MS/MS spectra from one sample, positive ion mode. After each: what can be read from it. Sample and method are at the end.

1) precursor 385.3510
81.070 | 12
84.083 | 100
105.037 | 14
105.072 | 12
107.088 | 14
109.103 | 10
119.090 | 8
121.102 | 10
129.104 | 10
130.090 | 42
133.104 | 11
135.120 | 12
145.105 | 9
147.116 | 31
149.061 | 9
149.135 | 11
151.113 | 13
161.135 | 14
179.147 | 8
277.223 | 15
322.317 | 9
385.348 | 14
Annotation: Low-mass fragments fit 81.070 C6H9+. tR 378 s.

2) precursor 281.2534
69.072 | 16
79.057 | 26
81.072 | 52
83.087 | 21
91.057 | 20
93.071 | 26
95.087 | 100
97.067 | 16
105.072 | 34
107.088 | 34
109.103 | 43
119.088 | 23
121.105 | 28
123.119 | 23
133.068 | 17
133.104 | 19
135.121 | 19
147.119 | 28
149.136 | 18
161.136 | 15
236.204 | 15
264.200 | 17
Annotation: Not annotated. tR 362 s.

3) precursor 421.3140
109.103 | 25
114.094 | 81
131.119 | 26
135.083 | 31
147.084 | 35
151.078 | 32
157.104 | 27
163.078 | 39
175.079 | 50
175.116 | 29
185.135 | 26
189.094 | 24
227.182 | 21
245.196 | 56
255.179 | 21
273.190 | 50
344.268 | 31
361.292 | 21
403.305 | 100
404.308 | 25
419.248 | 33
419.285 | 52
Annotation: Neutral losses: H2O to 403.305, C2H4O2 to 361.292. tR 335 s.

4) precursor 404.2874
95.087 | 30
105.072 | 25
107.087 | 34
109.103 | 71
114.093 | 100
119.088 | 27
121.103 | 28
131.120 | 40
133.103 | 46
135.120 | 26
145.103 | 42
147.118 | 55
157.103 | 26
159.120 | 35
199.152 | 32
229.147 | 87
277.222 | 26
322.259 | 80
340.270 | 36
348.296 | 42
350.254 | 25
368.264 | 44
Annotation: Neutral losses: CH2O2 + H2O to 340.270. tR 326 s.

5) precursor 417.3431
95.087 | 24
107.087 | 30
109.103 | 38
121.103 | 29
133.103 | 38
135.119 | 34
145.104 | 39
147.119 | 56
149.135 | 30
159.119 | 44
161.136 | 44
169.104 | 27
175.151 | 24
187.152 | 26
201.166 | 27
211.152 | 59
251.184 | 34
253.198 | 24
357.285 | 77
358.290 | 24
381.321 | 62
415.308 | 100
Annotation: Neutral losses: 2 H2O to 381.321. tR 331 s.

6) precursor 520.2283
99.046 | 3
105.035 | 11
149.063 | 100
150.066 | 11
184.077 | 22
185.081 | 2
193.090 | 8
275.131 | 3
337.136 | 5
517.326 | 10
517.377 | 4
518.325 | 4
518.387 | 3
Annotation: Formula candidates: C29H34N3O4S+ (score 0.13, explains 73%). tR 367 s.

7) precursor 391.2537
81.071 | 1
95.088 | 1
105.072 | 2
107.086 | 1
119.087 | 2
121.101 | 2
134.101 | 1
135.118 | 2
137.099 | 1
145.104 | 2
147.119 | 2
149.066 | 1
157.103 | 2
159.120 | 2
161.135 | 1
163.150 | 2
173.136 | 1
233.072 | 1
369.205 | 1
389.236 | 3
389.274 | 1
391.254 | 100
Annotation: Low-mass fragments fit 135.118 C10H15+, 121.101 C9H13+, 107.086 C8H11+. tR 372 s.

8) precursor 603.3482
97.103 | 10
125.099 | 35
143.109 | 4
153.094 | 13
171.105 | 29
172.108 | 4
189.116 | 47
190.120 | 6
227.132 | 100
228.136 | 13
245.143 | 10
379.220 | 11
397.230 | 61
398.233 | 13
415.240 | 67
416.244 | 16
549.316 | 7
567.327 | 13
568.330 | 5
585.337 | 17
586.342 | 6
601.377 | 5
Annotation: Neutral losses: H2O to 585.337, 2 H2O to 567.327. tR 345 s.

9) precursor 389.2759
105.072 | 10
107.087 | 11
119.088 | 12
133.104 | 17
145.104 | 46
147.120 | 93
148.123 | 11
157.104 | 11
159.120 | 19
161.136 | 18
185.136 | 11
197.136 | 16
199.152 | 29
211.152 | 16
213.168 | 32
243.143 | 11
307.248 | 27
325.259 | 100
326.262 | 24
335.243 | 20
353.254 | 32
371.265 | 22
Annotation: Neutral losses: H2O to 371.265, 2 H2O to 353.254, 3 H2O to 335.243, CH2O2 + H2O to 325.259. tR 342 s.

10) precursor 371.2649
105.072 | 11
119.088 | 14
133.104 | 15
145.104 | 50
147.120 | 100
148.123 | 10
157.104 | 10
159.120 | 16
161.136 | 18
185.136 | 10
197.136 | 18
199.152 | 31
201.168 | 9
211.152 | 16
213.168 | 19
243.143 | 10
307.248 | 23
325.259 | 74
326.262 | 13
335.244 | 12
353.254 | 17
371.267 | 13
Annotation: Neutral losses: H2O to 353.254, 2 H2O to 335.244, CH2O2 to 325.259, CH2O2 + H2O to 307.248. tR 339 s.

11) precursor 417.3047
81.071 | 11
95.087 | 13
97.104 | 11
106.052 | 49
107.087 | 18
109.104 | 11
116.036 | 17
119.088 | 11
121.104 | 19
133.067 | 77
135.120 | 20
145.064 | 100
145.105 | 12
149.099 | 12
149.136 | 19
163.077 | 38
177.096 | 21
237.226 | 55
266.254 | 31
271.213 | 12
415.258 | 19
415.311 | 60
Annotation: No confident match or formula. tR 374 s.

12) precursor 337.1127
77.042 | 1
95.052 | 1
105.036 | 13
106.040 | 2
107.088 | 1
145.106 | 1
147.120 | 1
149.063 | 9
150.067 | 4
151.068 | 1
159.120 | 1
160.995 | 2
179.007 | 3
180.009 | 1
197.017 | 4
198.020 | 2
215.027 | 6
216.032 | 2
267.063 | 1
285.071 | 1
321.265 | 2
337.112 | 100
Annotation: Formula candidates: C18H17N4OS+ (score 0.40, explains 57%). tR 356 s.

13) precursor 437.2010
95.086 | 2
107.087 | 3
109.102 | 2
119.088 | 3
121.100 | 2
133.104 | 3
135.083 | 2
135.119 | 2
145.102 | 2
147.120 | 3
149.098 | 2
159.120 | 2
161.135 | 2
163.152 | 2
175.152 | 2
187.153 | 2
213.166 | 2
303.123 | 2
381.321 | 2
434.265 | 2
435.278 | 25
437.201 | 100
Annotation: Low-mass fragments fit 145.102 C11H13+, 109.102 C8H13+, 95.086 C7H11+. tR 344 s.

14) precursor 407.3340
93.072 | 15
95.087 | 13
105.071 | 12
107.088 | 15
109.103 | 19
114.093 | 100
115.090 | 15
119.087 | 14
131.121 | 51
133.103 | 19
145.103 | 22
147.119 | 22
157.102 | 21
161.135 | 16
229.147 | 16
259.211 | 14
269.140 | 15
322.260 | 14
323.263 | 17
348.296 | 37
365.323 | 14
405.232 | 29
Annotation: Neutral losses: C2H2O to 365.323. Low-mass fragments fit 157.102 C12H13+. tR 326 s.

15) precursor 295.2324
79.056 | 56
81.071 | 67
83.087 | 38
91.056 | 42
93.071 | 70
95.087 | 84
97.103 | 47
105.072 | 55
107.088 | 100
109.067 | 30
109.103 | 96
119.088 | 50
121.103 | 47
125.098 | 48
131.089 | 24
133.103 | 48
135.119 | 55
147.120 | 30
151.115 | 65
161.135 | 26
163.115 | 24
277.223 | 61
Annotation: No annotation. tR 347 s.

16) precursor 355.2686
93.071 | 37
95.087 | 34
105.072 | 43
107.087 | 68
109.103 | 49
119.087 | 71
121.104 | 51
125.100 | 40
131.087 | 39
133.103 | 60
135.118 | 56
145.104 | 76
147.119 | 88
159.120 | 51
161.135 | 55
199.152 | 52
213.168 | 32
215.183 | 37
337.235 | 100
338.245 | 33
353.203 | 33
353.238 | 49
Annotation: No confident match or formula. tR 325 s.

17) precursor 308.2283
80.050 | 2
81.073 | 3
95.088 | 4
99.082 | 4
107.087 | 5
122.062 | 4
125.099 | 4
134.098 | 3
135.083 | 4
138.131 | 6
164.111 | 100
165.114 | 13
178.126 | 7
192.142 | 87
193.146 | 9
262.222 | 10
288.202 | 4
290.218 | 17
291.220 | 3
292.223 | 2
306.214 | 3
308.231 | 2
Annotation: Neutral losses: H2O to 290.218, CH2O2 to 262.222. tR 375 s.

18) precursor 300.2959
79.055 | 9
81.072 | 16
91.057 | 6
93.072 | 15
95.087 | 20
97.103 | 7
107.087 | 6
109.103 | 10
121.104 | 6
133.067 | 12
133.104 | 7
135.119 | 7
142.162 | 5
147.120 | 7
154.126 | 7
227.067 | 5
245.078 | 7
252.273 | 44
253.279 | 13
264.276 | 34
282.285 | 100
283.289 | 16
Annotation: Neutral losses: H2O to 282.285. Low-mass fragments fit 79.055 C6H7+. tR 365 s.

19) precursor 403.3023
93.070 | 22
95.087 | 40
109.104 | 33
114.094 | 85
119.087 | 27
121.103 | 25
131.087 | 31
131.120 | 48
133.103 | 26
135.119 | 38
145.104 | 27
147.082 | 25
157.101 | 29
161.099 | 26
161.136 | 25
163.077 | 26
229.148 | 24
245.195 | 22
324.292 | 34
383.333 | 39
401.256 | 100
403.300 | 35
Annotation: Low-mass fragments fit 157.101 C12H13+, 93.070 C7H9+. tR 330 s.

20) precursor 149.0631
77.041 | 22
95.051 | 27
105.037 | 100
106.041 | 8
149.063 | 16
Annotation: Formula candidates: C6H13O2S+ (score 0.11, explains 40%). tR 356 s.

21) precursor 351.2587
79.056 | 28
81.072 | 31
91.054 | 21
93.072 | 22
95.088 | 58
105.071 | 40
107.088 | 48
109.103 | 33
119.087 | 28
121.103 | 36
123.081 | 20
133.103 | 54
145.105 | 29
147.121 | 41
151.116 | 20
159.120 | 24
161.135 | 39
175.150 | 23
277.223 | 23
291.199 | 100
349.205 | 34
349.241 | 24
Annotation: Low-mass fragments fit 123.081 C8H11O+, 91.054 C7H7+. Often a marker: 91.054 (benzyl or tropylium); isomers are possible. tR 328 s.

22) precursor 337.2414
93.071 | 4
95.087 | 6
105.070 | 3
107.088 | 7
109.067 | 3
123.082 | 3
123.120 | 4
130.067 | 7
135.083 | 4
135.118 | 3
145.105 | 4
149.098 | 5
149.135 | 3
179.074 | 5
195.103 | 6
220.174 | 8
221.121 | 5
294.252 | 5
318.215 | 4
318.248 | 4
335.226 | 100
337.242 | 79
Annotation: Formula candidates: C17H37O4S+ (score 0.10, explains 40%). tR 346 s.

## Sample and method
Organism or sample type: Mus musculus
Instrument: impact
Preparation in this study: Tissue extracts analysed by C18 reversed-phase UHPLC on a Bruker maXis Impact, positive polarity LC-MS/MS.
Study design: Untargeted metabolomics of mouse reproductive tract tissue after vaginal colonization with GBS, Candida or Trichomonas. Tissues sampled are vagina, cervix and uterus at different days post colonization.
Method: C18 RP-UHPLC positive maXis Impact
Treatment: Trichomonas colonization
Material: vagina
Keywords: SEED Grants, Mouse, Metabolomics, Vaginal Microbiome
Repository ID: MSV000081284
